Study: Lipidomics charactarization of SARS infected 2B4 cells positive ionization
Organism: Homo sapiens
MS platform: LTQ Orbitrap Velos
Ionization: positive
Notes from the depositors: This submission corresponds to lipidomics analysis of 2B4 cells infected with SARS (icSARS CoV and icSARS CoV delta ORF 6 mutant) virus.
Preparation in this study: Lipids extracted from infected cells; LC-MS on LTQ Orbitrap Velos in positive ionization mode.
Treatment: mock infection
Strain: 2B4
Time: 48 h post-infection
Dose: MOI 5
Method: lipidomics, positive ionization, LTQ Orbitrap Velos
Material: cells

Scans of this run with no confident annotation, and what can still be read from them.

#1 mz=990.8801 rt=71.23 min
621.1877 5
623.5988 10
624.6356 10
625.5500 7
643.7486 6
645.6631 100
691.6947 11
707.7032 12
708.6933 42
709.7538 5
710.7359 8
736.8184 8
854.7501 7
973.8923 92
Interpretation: Ion formula probably C65H116NO5+. This ion alone may not settle the call.

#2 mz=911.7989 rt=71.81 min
282.9999 4
599.5765 15 C41H75O2+
601.6278 9 C42H81O+
605.6153 10
607.5915 4
627.5938 100 C39H79O5+
629.6004 39
651.5828 15
655.6209 21 C41H83O5+
Interpretation: Ion formula probably C57H108NaO6+.

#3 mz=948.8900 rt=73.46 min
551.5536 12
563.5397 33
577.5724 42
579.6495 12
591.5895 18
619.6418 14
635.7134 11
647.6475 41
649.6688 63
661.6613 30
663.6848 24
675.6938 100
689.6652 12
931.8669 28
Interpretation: Ion formula probably C60H118NO6+. This scan alone may not settle the call.
